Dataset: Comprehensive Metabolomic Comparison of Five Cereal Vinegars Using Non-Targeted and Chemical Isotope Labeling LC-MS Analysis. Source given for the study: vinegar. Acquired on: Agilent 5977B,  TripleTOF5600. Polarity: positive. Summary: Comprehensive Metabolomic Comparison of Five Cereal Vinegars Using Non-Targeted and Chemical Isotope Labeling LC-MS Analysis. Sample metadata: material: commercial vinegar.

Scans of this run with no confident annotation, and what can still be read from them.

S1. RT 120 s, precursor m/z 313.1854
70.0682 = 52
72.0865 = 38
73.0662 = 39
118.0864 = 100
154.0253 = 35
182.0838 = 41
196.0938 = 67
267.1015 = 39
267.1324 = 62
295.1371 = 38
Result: Fragments with one fitting formula: 118.0864 C5H12NO2+. No formula scored well. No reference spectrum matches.

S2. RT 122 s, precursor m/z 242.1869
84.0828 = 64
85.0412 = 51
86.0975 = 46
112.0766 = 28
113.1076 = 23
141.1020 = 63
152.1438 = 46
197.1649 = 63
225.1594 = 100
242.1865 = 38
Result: C12H24N3O2+; most likely C12H23N3O2 as [M+H]+. No structure assigned. Class: Carboxylic acids and derivatives.
Chance of each structure for C12H23N3O2 [M+H]+: 3-(4-aminobutyl)-6-(2-methylpropyl)piperazine-2,5-dione, CC(C)CC1NC(=O)C(CCCCN)NC1=O, p=0.27; 3-(4-aminobutyl)-6-[(2S)-butan-2-yl]piperazine-2,5-dione, CCC(C)C1NC(=O)C(CCCCN)NC1=O (in silico), p=0.08; not listed, p=0.65
Annotated peaks: 86.0975 C5H12N+ loss of C7H12N2O2; 112.0766 C6H10NO+ loss of C6H14N2O; 113.1076 C6H13N2+ loss of C6H11NO2; 141.1020 C7H13N2O+ loss of C5H11NO; 152.1438 C10H18N+ loss of C2H6N2O2; 197.1649 C11H21N2O+ loss of CH3NO; 225.1594 C12H21N2O2+ loss of NH3; 242.1865 C12H24N3O2+ (precursor)

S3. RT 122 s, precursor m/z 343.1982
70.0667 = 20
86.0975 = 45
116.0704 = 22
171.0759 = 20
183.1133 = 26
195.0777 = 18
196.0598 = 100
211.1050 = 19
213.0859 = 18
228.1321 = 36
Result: Tentatively Leu-Asn-Pro, CC(C)CC(N)C(=O)NC(CC(N)=O)C(=O)N1CCCC1C(=O)O or a related isomer (C15H26N4O5, [M+H]+). Class: Polypeptides.
Chance of each structure for C15H26N4O5 [M+H]+: Leu-Asn-Pro, CC(C)CC(N)C(=O)NC(CC(N)=O)C(=O)N1CCCC1C(=O)O, p=0.51; Ile-Asn-Pro, CCC(C)C(N)C(=O)NC(CC(N)=O)C(=O)N1CCCC1C(=O)O, p=0.08; not listed, p=0.41
Annotated peaks: 86.0975 C5H12N+; 116.0704 C5H10NO2+; 171.0759 C7H11N2O3+ loss of C8H16N2O2; 183.1133 C9H15N2O2+ loss of C6H12N2O3; 195.0777 C9H11N2O3+ loss of C6H16N2O2; 196.0598 C9H10NO4+ loss of C6H17N3O; 211.1050 C5H15N4O5+ loss of C10H12; 213.0859 C9H13N2O4+ loss of C6H14N2O

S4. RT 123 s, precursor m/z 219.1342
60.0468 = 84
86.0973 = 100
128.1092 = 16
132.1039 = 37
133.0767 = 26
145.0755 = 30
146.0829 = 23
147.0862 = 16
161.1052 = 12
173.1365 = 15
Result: Tentatively Serylleucine, CC(C)CC(NC(=O)C(N)CO)C(=O)O or a related isomer (C9H18N2O4, [M+H]+).

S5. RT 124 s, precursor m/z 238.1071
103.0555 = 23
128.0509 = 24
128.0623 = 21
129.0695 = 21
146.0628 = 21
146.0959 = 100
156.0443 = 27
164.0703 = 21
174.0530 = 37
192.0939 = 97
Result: Ion formula C12H16NO4+; adduct and structure open. This scan alone may not settle the call.

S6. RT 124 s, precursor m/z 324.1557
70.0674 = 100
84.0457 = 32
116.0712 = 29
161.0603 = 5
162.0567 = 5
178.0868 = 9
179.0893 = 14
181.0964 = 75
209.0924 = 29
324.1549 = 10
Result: C15H22N3O5+; most likely C15H21N3O5 as [M+H]+. No structure assigned.
Chance of each structure: O=C1CCC(C(=O)N2CCCC2C(=O)N2CCCC2C(=O)O)N1 as [M+H]+ (in silico), p=0.23; Glu-Pro-Pro, NC(CCC(=O)O)C(=O)N1CCCC1C(=O)N1CCCC1C(=O)O as [M+H-H2O]+, p=0.05; not listed, p=0.72
Annotated peaks: 116.0712 C5H10NO2+; 161.0603 C10H9O2+ loss of C5H13N3O3; 178.0868 C10H12NO2+ loss of C5H10N2O3; 181.0964 C9H13N2O2+ loss of C6H9NO3; 209.0924 C10H13N2O3+ loss of C5H9NO2; 324.1549 C15H22N3O5+ (precursor)

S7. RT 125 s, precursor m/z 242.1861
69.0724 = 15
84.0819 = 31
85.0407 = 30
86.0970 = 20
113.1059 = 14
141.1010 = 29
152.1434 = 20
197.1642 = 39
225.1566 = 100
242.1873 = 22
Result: Ion formula C12H24N3O2+; adduct and structure open. This scan alone may not settle the call.

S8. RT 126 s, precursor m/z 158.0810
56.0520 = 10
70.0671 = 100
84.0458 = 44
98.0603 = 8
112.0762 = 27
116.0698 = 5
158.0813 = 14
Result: Best ion formula, uncertain: C7H12NO3+. The call may need more than this one scan. Some main peaks are unassigned, so the spectrum may be mixed.

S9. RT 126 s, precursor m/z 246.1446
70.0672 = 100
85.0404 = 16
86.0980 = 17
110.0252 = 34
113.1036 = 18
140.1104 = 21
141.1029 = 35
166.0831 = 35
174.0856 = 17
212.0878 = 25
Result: Fragments with one fitting formula: 141.1029 C7H13N2O+, 85.0404 C3H5N2O+. No formula scored well. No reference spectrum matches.

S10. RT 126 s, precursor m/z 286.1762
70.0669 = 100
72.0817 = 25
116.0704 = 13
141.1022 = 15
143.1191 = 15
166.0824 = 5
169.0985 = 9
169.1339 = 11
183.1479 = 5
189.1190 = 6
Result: C13H24N3O4+; most likely C13H23N3O4 as [M+H]+. No structure assigned. Some main peaks are unassigned, so the spectrum may be mixed.

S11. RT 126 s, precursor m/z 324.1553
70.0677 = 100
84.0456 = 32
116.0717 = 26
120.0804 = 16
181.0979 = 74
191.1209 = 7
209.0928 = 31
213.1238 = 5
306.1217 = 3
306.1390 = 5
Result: C15H22N3O5+; most likely C15H21N3O5 as [M+H]+. No structure assigned.
Chance of each structure: O=C1CCC(C(=O)N2CCCC2C(=O)N2CCCC2C(=O)O)N1 as [M+H]+ (in silico), p=0.23; Glu-Pro-Pro, NC(CCC(=O)O)C(=O)N1CCCC1C(=O)N1CCCC1C(=O)O as [M+H-H2O]+, p=0.05; not listed, p=0.72
Annotated peaks: 84.0456 C4H6NO+; 116.0717 C5H10NO2+; 120.0804 C8H10N+; 181.0979 C9H13N2O2+ loss of C6H9NO3; 209.0928 C10H13N2O3+ loss of C5H9NO2; 213.1238 C10H17N2O3+ loss of C5H5NO2

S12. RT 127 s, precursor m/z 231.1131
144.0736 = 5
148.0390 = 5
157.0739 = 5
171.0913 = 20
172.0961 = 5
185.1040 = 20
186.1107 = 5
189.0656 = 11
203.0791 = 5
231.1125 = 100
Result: C13H15N2O2+; most likely C13H14N2O2 as [M+H]+. No structure assigned.

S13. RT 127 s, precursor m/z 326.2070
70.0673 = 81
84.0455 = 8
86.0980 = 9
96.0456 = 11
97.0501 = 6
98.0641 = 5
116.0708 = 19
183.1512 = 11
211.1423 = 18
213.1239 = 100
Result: C16H28N3O4+; most likely C16H27N3O4 as [M+H]+. No structure assigned. This scan alone may not settle the call.
Chance of each structure for C16H27N3O4 [M+H]+: Ile-Pro-Pro, CCC(C)C(N)C(=O)N1CCCC1C(=O)N1CCCC1C(=O)O, p=0.24; Leu-Pro-Pro, CC(C)CC(N)C(=O)N1CCCC1C(=O)N1CCCC1C(=O)O, p=0.22; Pro-Ile-Pro, CCC(C)C(NC(=O)C1CCCN1)C(=O)N1CCCC1C(=O)O, p=0.03; Pro-Leu-Pro, CC(C)CC(NC(=O)C1CCCN1)C(=O)N1CCCC1C(=O)O, p=0.03; not listed, p=0.48
Annotated peaks: 84.0455 C4H6NO+; 96.0456 C5H6NO+; 116.0708 C5H10NO2+; 213.1239 C10H17N2O3+ loss of C6H11NO

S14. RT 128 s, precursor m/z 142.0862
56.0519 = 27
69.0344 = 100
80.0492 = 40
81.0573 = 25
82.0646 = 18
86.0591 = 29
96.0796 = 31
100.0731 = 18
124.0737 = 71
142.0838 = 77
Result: Mass differences fit C2H4O2 to 82.0646. Fragments with one fitting formula: 86.0591 C4H8NO+, 82.0646 C5H8N+, 80.0492 C5H6N+, 69.0344 C4H5O+. No formula scored well. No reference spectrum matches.

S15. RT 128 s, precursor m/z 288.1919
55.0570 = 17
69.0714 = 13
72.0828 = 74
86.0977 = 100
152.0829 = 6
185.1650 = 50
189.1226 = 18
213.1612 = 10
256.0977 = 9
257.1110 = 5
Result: Best ion formula, uncertain: C13H26N3O4+. The call may need more than this one scan.

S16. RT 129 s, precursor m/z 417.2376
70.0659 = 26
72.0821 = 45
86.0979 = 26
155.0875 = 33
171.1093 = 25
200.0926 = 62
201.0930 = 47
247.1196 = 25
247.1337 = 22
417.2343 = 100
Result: Fragments with one fitting formula: 70.0659 C4H8N+. No formula scored well. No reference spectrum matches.

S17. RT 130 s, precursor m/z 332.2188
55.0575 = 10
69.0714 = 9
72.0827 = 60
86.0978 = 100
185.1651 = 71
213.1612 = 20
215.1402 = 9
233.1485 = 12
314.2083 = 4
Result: Ion formula C15H30N3O5+; adduct and structure open. This scan alone may not settle the call.

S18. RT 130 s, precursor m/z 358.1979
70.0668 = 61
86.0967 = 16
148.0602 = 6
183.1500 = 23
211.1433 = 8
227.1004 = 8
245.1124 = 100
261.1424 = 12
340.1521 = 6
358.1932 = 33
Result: Tentatively Ile-Pro-Glu, CCC(C)C(N)C(=O)N1CCCC1C(=O)NC(CCC(=O)O)C(=O)O or a related isomer (C16H27N3O6, [M+H]+).
Chance of each structure for C16H27N3O6 [M+H]+: Ile-Pro-Glu, CCC(C)C(N)C(=O)N1CCCC1C(=O)NC(CCC(=O)O)C(=O)O, p=0.13; Leu-Pro-Glu, CC(C)CC(N)C(=O)N1CCCC1C(=O)NC(CCC(=O)O)C(=O)O, p=0.10; not listed, p=0.77
Annotated peaks: 86.0967 C5H12N+; 148.0602 C5H10NO4+; 183.1500 C10H19N2O+ loss of C6H9NO5; 211.1433 C11H19N2O2+ loss of C5H9NO4; 245.1124 C10H17N2O5+ loss of C6H11NO

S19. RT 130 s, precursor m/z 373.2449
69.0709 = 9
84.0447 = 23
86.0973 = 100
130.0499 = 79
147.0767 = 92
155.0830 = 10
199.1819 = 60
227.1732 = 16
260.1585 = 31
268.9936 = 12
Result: Tentatively Ile-Ile-Gln, CCC(C)C(N)C(=O)NC(C(=O)NC(CCC(N)=O)C(=O)O)C(C)CC or a related isomer (C17H32N4O5, [M+H]+).
Chance of each structure for C17H32N4O5 [M+H]+: Ile-Ile-Gln, CCC(C)C(N)C(=O)NC(C(=O)NC(CCC(N)=O)C(=O)O)C(C)CC, p=0.11; Ile-Leu-Gln, CCC(C)C(N)C(=O)NC(CC(C)C)C(=O)NC(CCC(N)=O)C(=O)O, p=0.04; Leu-Leu-Gln, CC(C)CC(N)C(=O)NC(CC(C)C)C(=O)NC(CCC(N)=O)C(=O)O, p=0.03; not listed, p=0.82
Annotated peaks: 69.0709 C5H9+; 84.0447 C4H6NO+; 86.0973 C5H12N+; 130.0499 C5H8NO3+; 147.0767 C5H11N2O3+; 199.1819 C11H23N2O+ loss of C6H10N2O4

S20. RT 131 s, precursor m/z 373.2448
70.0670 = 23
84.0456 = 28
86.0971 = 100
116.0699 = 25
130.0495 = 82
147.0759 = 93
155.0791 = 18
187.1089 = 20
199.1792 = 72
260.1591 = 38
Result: Best ion formula, uncertain: C17H33N4O5+.
Chance of each structure for C17H32N4O5 [M+H]+: Ile-Ile-Gln, CCC(C)C(N)C(=O)NC(C(=O)NC(CCC(N)=O)C(=O)O)C(C)CC, p=0.20; Ile-Leu-Gln, CCC(C)C(N)C(=O)NC(CC(C)C)C(=O)NC(CCC(N)=O)C(=O)O, p=0.09; Leu-Leu-Gln, CC(C)CC(N)C(=O)NC(CC(C)C)C(=O)NC(CCC(N)=O)C(=O)O, p=0.08; Leu-Ile-Gln, CCC(C)C(NC(=O)C(N)CC(C)C)C(=O)NC(CCC(N)=O)C(=O)O, p=0.06; not listed, p=0.57
Annotated peaks: 84.0456 C4H6NO+; 86.0971 C5H12N+; 116.0699 C5H10NO2+; 130.0495 C5H8NO3+; 147.0759 C5H11N2O3+; 187.1089 C8H15N2O3+ loss of C9H18N2O2; 260.1591 C11H22N3O4+ loss of C6H11NO

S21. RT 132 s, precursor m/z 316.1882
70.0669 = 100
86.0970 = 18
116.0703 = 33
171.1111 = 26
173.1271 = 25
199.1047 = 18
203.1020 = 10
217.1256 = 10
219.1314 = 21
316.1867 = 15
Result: Ion formula C14H26N3O5+; adduct and structure open. This scan alone may not settle the call. Some main peaks are unassigned, so the spectrum may be mixed.

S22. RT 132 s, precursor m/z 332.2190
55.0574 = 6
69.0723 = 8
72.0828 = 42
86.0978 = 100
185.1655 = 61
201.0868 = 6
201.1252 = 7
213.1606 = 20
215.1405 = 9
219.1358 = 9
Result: C15H30N3O5+; most likely C15H29N3O5 as [M+H]+. No structure assigned.

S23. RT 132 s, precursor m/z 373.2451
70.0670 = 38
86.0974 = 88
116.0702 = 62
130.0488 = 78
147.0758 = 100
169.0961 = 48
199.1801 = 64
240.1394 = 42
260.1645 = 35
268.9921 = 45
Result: Tentatively Ile-Ile-Gln, CCC(C)C(N)C(=O)NC(C(=O)NC(CCC(N)=O)C(=O)O)C(C)CC or a related isomer (C17H32N4O5, [M+H]+). This scan alone may not settle the call.
Chance of each structure for C17H32N4O5 [M+H]+: Ile-Ile-Gln, CCC(C)C(N)C(=O)NC(C(=O)NC(CCC(N)=O)C(=O)O)C(C)CC, p=0.11; Ile-Leu-Gln, CCC(C)C(N)C(=O)NC(CC(C)C)C(=O)NC(CCC(N)=O)C(=O)O, p=0.03; Leu-Leu-Gln, CC(C)CC(N)C(=O)NC(CC(C)C)C(=O)NC(CCC(N)=O)C(=O)O, p=0.03; not listed, p=0.83
Annotated peaks: 86.0974 C5H12N+; 116.0702 C5H10NO2+; 147.0758 C5H11N2O3+; 199.1801 C11H23N2O+ loss of C6H10N2O4; 240.1394 C16H18NO+ loss of CH15N3O4; 260.1645 C16H22NO2+ loss of CH11N3O3

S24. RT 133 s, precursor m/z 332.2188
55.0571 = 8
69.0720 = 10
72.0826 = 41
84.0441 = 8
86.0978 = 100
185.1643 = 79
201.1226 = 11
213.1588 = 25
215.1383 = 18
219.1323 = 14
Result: Best ion formula, uncertain: C15H30N3O5+. This scan alone may not settle the call.

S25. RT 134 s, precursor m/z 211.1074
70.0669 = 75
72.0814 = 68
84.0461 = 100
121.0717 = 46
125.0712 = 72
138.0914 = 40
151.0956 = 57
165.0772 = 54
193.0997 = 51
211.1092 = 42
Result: C10H15N2O3+; most likely C10H14N2O3 as [M+H]+. No structure assigned.

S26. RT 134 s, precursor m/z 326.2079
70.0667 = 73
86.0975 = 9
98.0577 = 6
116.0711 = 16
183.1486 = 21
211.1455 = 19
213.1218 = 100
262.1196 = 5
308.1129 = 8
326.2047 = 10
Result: Fragments with one fitting formula: 116.0711 C5H10NO2+, 86.0975 C5H12N+. No formula scored well. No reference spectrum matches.

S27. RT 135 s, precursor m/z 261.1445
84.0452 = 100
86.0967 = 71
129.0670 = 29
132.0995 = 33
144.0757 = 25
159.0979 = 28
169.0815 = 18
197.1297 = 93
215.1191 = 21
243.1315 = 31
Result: C11H21N2O5+; most likely C11H20N2O5 as [M+H]+. No structure assigned. Class: Carboxylic acids and derivatives.
Annotated peaks: 84.0452 C4H6NO+ loss of C7H15NO4; 86.0967 C5H12N+ loss of C6H9NO5; 129.0670 C5H9N2O2+ loss of C6H12O3; 169.0815 C4H13N2O5+ loss of C7H8; 197.1297 C10H17N2O2+ loss of CH2O2 + H2O

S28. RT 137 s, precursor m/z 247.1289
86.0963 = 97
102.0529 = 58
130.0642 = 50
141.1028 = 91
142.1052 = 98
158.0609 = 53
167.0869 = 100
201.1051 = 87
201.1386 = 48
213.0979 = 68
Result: Fragments with one fitting formula: 86.0963 C5H12N+. No formula scored well. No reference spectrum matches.

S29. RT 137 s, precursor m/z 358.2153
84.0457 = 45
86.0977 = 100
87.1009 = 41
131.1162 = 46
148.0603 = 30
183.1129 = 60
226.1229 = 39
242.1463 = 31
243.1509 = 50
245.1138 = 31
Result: C16H29N4O5+; most likely C16H28N4O5 as [M+H]+. No structure assigned. What was isolated is the M+1 isotope of that ion.

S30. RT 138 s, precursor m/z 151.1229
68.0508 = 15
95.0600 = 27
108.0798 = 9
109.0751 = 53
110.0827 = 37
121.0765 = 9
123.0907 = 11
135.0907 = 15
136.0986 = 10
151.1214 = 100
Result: Mass differences fit C4H8 to 95.0600. Fragments with one fitting formula: 95.0600 C5H7N2+. No formula scored well. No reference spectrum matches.
